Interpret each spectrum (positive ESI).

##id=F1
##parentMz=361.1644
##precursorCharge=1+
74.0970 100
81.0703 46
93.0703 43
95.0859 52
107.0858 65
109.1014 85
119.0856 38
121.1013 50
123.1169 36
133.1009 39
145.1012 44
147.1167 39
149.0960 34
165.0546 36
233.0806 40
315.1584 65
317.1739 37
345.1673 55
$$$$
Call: Ion formula C20H25O6+; adduct and structure open. Confidence 0.99. It comes off at 279 s.
Annotated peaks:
  m/z 233.0806 C13H13O4+
  m/z 165.0546 C9H9O3+
  m/z 119.0856 C9H11+
  m/z 109.1014 C8H13+
  m/z 107.0858 C8H11+
  m/z 95.0859 C7H11+
  m/z 93.0703 C7H9+
  m/z 81.0703 C6H9+

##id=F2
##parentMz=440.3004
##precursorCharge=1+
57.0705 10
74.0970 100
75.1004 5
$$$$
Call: Ion formula probably C24H42NO6+. Confidence 0.57. It comes off at 279 s.
Annotated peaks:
  m/z 74.0970 C4H12N+
  m/z 57.0705 C4H9+

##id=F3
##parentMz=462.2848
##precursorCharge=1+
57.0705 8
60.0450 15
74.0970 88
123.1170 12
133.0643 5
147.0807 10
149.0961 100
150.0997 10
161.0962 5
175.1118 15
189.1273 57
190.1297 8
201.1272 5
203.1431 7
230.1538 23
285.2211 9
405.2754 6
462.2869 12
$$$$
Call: Ion formula probably C26H40NO6+. Confidence 0.79. It comes off at 282 s.
Annotated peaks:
  m/z 462.2869 C26H40NO6+ precursor
  m/z 285.2211 C20H29O+
  m/z 230.1538 C15H20NO+
  m/z 203.1431 C14H19O+
  m/z 201.1272 C14H17O+
  m/z 189.1273 C13H17O+
  m/z 175.1118 C12H15O+
  m/z 161.0962 C11H13O+
  m/z 147.0807 C10H11O+
  m/z 133.0643 C9H9O+
  m/z 74.0970 C4H12N+
  m/z 60.0450 C2H6NO+
  m/z 57.0705 C4H9+

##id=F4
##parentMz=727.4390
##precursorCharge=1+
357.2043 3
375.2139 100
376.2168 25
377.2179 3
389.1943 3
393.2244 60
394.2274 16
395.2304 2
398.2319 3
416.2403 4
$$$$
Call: Ion formula probably C40H64NaO10+. Confidence 0.77. It comes off at 285 s.
Annotated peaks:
  m/z 393.2244 C20H34NaO6+
  m/z 375.2139 C20H32NaO5+

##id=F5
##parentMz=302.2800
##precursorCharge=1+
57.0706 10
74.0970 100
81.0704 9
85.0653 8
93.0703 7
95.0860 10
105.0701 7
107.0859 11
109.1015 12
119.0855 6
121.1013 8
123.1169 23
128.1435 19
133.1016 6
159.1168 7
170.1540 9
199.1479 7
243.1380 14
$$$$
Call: Low-mass fragments fit 170.1540 C10H20NO+, 128.1435 C8H18N+, 95.0860 C7H11+, 93.0703 C7H9+, 85.0653 C5H9O+, 81.0704 C6H9+, 74.0970 C4H12N+. Tentative formulas, best first: C16H36N3O2+ 0.36. It comes off at 286 s.

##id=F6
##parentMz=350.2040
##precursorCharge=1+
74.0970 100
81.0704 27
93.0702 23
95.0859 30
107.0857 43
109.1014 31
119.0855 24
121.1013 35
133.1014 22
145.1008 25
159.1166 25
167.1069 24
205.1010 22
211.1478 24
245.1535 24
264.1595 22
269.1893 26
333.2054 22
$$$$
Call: Ion formula C20H29O5+; adduct and structure open. What was isolated is the M+1 isotope of that ion. Confidence 0.92. It comes off at 287 s.

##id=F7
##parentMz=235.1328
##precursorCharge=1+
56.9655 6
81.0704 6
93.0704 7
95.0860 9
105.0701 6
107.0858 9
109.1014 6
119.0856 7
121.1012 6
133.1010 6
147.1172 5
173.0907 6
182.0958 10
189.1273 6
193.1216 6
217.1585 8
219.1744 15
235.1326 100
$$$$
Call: Ion formula C14H19O3+; adduct and structure open. Confidence 0.99. It comes off at 289 s.
Annotated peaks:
  m/z 235.1326 C14H19O3+ precursor
  m/z 189.1273 C13H17O+
  m/z 119.0856 C9H11+
  m/z 109.1014 C8H13+
  m/z 107.0858 C8H11+
  m/z 105.0701 C8H9+
  m/z 95.0860 C7H11+
  m/z 93.0704 C7H9+
  m/z 81.0704 C6H9+

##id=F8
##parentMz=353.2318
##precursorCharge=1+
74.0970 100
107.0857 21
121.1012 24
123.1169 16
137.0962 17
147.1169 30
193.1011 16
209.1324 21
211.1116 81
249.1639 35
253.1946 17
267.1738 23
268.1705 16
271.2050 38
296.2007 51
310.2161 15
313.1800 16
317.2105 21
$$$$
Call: Ion formula probably C20H33O5+. Confidence 0.69. It comes off at 290 s.
Annotated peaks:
  m/z 267.1738 C19H23O+
  m/z 253.1946 C19H25+
  m/z 249.1639 C19H21+
  m/z 193.1011 C15H13+
  m/z 137.0962 C9H13O+
  m/z 107.0857 C8H11+

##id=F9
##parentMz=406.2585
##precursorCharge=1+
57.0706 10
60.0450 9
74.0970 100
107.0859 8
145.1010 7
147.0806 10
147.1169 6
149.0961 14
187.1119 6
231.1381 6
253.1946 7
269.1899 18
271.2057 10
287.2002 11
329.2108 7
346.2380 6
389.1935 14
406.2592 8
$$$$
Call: Ion formula probably C23H36NO5+. Confidence 0.88. It comes off at 292 s.
Annotated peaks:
  m/z 406.2592 C23H36NO5+ precursor
  m/z 346.2380 C21H32NO3+
  m/z 329.2108 C21H29O3+
  m/z 287.2002 C19H27O2+
  m/z 271.2057 C19H27O+
  m/z 269.1899 C19H25O+
  m/z 253.1946 C19H25+
  m/z 231.1381 C15H19O2+
  m/z 187.1119 C13H15O+
  m/z 147.0806 C10H11O+
  m/z 107.0859 C8H11+
  m/z 74.0970 C4H12N+
  m/z 60.0450 C2H6NO+
  m/z 57.0706 C4H9+

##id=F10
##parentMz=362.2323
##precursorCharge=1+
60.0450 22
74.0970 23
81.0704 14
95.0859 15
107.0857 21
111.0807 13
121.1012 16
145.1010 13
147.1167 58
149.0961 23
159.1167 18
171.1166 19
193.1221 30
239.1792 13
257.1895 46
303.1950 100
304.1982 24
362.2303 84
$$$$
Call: Low-mass fragments fit 111.0807 C7H11O+, 107.0857 C8H11+, 95.0859 C7H11+, 81.0704 C6H9+, 74.0970 C4H12N+. It comes off at 295 s.

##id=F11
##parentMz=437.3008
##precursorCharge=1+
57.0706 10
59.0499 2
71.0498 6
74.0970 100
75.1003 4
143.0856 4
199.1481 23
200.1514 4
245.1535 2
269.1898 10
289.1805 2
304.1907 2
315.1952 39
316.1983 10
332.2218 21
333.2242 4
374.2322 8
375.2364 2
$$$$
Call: Ion formula probably C24H41N2O5+. This ion alone may not settle the call. Confidence 0.57. It comes off at 296 s.
Annotated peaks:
  m/z 374.2322 C22H32NO4+
  m/z 332.2218 C20H30NO3+
  m/z 199.1481 C15H19+
  m/z 143.0856 C11H11+
  m/z 74.0970 C4H12N+
  m/z 71.0498 C4H7O+
  m/z 57.0706 C4H9+

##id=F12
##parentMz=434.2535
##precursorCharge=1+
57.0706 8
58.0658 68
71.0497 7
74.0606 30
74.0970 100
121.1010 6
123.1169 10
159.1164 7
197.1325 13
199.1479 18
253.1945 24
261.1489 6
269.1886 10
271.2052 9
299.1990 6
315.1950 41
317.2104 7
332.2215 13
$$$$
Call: Ion formula probably C24H36NO6+. Confidence 0.62. It comes off at 298 s.
Annotated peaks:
  m/z 315.1950 C20H27O3+
  m/z 271.2052 C19H27O+
  m/z 261.1489 C16H21O3+
  m/z 253.1945 C19H25+
  m/z 199.1479 C15H19+
  m/z 197.1325 C15H17+
  m/z 71.0497 C4H7O+
  m/z 57.0706 C4H9+

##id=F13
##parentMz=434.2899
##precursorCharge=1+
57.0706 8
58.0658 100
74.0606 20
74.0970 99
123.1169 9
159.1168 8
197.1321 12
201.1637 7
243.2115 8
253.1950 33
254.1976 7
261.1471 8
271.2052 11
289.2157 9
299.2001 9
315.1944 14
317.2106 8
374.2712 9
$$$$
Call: C25H40NO5+; most likely C25H39NO5 as [M+H]+. No structure assigned. Confidence 0.84. It comes off at 299 s.
Annotated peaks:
  m/z 299.2001 C20H27O2+
  m/z 289.2157 C19H29O2+
  m/z 271.2052 C19H27O+
  m/z 253.1950 C19H25+
  m/z 243.2115 C18H27+
  m/z 201.1637 C15H21+
  m/z 197.1321 C15H17+
  m/z 74.0970 C4H12N+
  m/z 74.0606 C3H8NO+
  m/z 58.0658 C3H8N+
  m/z 57.0706 C4H9+

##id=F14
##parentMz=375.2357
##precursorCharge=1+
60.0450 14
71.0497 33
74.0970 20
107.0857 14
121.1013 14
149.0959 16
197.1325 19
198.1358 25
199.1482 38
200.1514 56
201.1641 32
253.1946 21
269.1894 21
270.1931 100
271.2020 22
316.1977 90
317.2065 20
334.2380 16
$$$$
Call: Ion formula probably C22H32NO4+. What was isolated is the M+1 isotope of that ion. It comes off at 303 s.

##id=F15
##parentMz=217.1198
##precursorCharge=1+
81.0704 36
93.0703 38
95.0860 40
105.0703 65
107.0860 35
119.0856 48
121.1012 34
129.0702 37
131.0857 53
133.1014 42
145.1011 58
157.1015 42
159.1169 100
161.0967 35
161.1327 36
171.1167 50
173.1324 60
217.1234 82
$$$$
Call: Low-mass fragments fit 161.1327 C12H17+, 119.0856 C9H11+, 107.0860 C8H11+, 105.0703 C8H9+, 95.0860 C7H11+, 93.0703 C7H9+, 81.0704 C6H9+. It comes off at 303 s.

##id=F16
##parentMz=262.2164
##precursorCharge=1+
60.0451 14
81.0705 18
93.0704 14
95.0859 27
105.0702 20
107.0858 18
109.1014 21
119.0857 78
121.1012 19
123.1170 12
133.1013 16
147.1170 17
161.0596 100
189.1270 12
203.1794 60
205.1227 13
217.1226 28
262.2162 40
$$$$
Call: Ion formula C17H28NO+; adduct and structure open. A better scan would help confirm this. Confidence 0.97. It comes off at 307 s.
Annotated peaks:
  m/z 262.2162 C17H28NO+ precursor
  m/z 203.1794 C15H23+
  m/z 189.1270 C13H17O+
  m/z 119.0857 C9H11+
  m/z 109.1014 C8H13+
  m/z 107.0858 C8H11+
  m/z 105.0702 C8H9+
  m/z 95.0859 C7H11+
  m/z 93.0704 C7H9+
  m/z 81.0705 C6H9+
  m/z 60.0451 C2H6NO+

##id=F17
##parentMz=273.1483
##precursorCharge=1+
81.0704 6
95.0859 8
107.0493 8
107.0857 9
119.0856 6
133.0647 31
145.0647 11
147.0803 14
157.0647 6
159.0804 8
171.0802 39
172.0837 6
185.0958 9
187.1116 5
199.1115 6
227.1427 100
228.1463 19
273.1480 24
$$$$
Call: C17H21O3+; most likely C17H20O3 as [M+H]+. No structure assigned. Confidence 0.84. It comes off at 308 s.
Structure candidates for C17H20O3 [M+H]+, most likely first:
  CC1(C(=O)O)CCCC2(C)c3ccccc3C(=O)CC12: 12%
  CC12CCC3c4ccc(O)cc4CCC3C1COC2=O: 11%
  something else: 77%
Annotated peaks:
  m/z 273.1480 C17H21O3+ precursor
  m/z 227.1427 C16H19O+
  m/z 199.1115 C14H15O+
  m/z 187.1116 C13H15O+
  m/z 185.0958 C13H13O+
  m/z 171.0802 C12H11O+
  m/z 159.0804 C11H11O+
  m/z 157.0647 C11H9O+
  m/z 147.0803 C10H11O+
  m/z 145.0647 C10H9O+
  m/z 133.0647 C9H9O+
  m/z 119.0856 C9H11+
  m/z 107.0857 C8H11+
  m/z 107.0493 C7H7O+
  m/z 95.0859 C7H11+
  m/z 81.0704 C6H9+

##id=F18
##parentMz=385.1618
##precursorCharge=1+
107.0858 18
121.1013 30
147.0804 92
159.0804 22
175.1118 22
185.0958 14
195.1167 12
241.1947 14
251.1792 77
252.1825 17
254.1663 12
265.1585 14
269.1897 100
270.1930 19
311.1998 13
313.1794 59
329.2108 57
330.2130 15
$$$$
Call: Ion formula probably C20H26NaO6+. Confidence 0.61. It comes off at 308 s.
Annotated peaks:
  m/z 265.1585 C19H21O+
  m/z 254.1663 C18H22O+•
  m/z 195.1167 C15H15+
  m/z 185.0958 C13H13O+
  m/z 175.1118 C12H15O+
  m/z 159.0804 C11H11O+
  m/z 147.0804 C10H11O+
  m/z 107.0858 C8H11+

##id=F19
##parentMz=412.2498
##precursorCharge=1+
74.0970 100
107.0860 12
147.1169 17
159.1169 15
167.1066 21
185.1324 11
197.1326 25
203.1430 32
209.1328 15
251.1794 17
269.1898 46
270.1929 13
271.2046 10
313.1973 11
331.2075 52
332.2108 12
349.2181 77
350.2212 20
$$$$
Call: Low-mass fragments fit 107.0860 C8H11+, 74.0970 C4H12N+. It comes off at 309 s.

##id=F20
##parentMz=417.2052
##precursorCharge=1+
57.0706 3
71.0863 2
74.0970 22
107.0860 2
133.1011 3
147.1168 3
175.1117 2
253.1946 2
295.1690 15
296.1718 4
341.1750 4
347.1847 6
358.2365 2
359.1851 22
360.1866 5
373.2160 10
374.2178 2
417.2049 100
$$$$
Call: Precursor loses CO2 to 373.2160. Low-mass fragments fit 107.0860 C8H11+, 74.0970 C4H12N+. It comes off at 310 s.

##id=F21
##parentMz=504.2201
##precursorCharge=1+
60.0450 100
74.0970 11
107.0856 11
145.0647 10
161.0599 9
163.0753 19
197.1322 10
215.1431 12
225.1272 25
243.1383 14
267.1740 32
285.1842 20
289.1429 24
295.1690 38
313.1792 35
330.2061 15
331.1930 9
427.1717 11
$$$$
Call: Low-mass fragments fit 145.0647 C10H9O+, 107.0856 C8H11+, 74.0970 C4H12N+. It comes off at 311 s.

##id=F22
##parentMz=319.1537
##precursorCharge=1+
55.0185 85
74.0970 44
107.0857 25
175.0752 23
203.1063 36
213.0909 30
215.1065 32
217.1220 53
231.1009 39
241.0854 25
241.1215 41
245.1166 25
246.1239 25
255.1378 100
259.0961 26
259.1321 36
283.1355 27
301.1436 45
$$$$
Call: C18H23O5+; most likely C18H22O5 as [M+H]+. No structure assigned. Confidence 0.90. It comes off at 312 s.
Annotated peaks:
  m/z 301.1436 C18H21O4+
  m/z 259.0961 C15H15O4+
  m/z 255.1378 C17H19O2+
  m/z 241.0854 C15H13O3+
  m/z 217.1220 C14H17O2+
  m/z 215.1065 C14H15O2+
  m/z 213.0909 C14H13O2+
  m/z 203.1063 C13H15O2+
  m/z 175.0752 C11H11O2+
  m/z 107.0857 C8H11+
  m/z 55.0185 C3H3O+

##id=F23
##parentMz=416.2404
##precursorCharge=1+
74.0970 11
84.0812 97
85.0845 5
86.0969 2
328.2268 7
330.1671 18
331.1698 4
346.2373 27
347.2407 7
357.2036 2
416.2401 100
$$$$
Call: Ion formula probably C22H35NNaO5+. A better scan would help confirm this. Confidence 0.79. It comes off at 314 s.
Annotated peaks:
  m/z 416.2401 C22H35NNaO5+ precursor
  m/z 346.2373 C21H32NO3+
  m/z 330.1671 C17H25NNaO4+
  m/z 328.2268 C21H30NO2+
  m/z 84.0812 C5H10N+
  m/z 74.0970 C4H12N+

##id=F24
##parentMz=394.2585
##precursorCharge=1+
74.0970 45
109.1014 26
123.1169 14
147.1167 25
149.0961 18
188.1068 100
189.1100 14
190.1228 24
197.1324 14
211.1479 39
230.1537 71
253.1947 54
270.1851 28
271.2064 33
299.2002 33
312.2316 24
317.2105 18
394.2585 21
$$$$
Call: Ion formula probably C22H36NO5+. Confidence 0.87. It comes off at 315 s.
Annotated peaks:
  m/z 394.2585 C22H36NO5+ precursor
  m/z 299.2002 C20H27O2+
  m/z 271.2064 C19H27O+
  m/z 253.1947 C19H25+
  m/z 230.1537 C15H20NO+
  m/z 211.1479 C16H19+
  m/z 197.1324 C15H17+
  m/z 190.1228 C12H16NO+
  m/z 188.1068 C12H14NO+
  m/z 109.1014 C8H13+

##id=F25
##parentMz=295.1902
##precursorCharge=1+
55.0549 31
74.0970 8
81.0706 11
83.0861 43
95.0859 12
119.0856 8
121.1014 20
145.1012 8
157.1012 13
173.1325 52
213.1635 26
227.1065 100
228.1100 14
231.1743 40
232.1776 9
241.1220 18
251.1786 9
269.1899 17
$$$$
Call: C17H27O4+; most likely C17H26O4 as [M+H]+. No structure assigned. A better scan would help confirm this. Confidence 0.85. It comes off at 316 s.
Annotated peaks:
  m/z 231.1743 C16H23O+
  m/z 213.1635 C16H21+
  m/z 157.1012 C12H13+
  m/z 119.0856 C9H11+
  m/z 95.0859 C7H11+
  m/z 83.0861 C6H11+
  m/z 81.0706 C6H9+
  m/z 55.0549 C4H7+

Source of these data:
Source given for the study: environmental samples
Acquired on: Q Exactive HF
Preparation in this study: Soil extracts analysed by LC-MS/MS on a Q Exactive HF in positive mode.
Sample metadata: material: forest soil; method: positive mode LC-MS/MS, Q Exactive HF; setting: forest
Title: Tuebingen Forest Soil Meta-Metabolome
